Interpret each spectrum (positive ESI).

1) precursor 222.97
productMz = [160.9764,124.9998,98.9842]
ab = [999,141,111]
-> Likely calcium adduct ion: CaC8H6NO2Cl+. Estimated probability 0.63. It comes off at 10.8 min.

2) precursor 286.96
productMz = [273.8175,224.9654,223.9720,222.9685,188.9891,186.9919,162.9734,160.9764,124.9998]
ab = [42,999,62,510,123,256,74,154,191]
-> Likely inorganic or metal-containing ion. Estimated probability 0.80. It comes off at 10.8 min.

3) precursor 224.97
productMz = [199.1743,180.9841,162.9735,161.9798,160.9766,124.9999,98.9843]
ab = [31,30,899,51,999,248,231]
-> Likely inorganic or metal-containing ion. Estimated probability 0.80. It comes off at 10.8 min.

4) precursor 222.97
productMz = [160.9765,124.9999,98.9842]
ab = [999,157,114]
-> Likely calcium adduct ion: CaC8H6NO2Cl+. Estimated probability 0.63. It comes off at 10.9 min.

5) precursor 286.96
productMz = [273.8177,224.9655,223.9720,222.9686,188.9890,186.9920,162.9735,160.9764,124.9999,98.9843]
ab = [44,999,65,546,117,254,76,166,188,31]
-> Likely inorganic or metal-containing ion. Estimated probability 0.80. It comes off at 10.9 min.

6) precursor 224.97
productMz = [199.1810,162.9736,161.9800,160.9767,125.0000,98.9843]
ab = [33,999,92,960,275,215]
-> Likely inorganic or metal-containing ion. Estimated probability 0.80. It comes off at 10.9 min.

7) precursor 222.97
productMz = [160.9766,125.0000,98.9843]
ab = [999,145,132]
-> Likely calcium adduct ion: CaC8H6NO2Cl+. Estimated probability 0.63. It comes off at 11.0 min.

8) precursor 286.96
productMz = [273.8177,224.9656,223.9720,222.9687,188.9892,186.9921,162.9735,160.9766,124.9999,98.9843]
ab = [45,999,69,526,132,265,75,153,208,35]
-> Likely inorganic or metal-containing ion. Estimated probability 0.80. It comes off at 11.0 min.

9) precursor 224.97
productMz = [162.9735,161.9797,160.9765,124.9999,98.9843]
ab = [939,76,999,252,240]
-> Likely inorganic or metal-containing ion. Estimated probability 0.80. It comes off at 11.0 min.

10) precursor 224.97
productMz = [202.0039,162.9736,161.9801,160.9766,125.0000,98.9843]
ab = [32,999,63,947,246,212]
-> Likely inorganic or metal-containing ion. Estimated probability 0.80. It comes off at 11.1 min.

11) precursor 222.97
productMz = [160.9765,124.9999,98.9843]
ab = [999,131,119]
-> Likely calcium adduct ion: CaC8H6NO2Cl+. Estimated probability 0.63. It comes off at 11.1 min.

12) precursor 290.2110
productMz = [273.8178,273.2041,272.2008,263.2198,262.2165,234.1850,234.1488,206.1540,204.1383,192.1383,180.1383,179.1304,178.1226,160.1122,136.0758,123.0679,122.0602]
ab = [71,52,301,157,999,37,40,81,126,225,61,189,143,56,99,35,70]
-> Small ions: 160.1122 C11H14N+, 136.0758 C8H10NO+, 122.0602 C7H8NO+. It comes off at 11.5 min.

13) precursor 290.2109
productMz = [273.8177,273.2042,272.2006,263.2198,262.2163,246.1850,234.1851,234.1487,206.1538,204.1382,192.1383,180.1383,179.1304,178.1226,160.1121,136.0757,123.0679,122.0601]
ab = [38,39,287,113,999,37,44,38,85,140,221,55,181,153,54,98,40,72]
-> Small ions: 160.1121 C11H14N+, 136.0757 C8H10NO+, 122.0601 C7H8NO+. It comes off at 11.6 min.

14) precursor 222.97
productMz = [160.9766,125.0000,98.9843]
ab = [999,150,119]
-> Likely calcium adduct ion: CaC8H6NO2Cl+. Estimated probability 0.63. It comes off at 11.7 min.

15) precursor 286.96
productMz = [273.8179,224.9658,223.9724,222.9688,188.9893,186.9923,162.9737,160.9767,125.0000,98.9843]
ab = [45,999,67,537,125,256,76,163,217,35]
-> Likely inorganic or metal-containing ion. Estimated probability 0.80. It comes off at 11.8 min.

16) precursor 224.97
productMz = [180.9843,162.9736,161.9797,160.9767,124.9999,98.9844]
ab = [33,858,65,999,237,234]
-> Likely inorganic or metal-containing ion. Estimated probability 0.80. It comes off at 11.8 min.

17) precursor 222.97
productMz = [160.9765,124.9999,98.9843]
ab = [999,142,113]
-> Likely calcium adduct ion: CaC8H6NO2Cl+. Estimated probability 0.63. It comes off at 11.8 min.

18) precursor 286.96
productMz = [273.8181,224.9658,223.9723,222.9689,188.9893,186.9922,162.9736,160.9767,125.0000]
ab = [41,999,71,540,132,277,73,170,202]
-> Likely inorganic or metal-containing ion. Estimated probability 0.80. It comes off at 11.9 min.

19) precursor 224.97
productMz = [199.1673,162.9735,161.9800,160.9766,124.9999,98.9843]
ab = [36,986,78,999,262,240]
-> Likely inorganic or metal-containing ion. Estimated probability 0.80. It comes off at 11.9 min.

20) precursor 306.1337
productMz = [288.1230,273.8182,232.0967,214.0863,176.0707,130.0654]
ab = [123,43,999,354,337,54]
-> Small ions: 130.0654 C9H8N+. It comes off at 11.9 min.

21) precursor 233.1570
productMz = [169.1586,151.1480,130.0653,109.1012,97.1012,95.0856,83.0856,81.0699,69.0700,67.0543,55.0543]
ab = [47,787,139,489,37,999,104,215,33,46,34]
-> Small ions: 83.0856 C6H11+. It comes off at 12.0 min.

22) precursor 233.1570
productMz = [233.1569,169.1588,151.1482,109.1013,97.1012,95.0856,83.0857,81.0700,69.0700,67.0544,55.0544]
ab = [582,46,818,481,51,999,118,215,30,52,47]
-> Small ions: 97.1012 C7H13+, 83.0857 C6H11+. It comes off at 12.1 min.

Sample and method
Source given for the study: Bacteria
MS platform: LTQ Orbitrap
Sample: material: fermentation extract (cells and resin, ethyl acetate); method: LTQ Orbitrap positive mode; medium: ISP-2 broth with sea salt; strain: isolate KP125
Dataset: Using molecular networking for microbial secondary metabolite bioprocessing
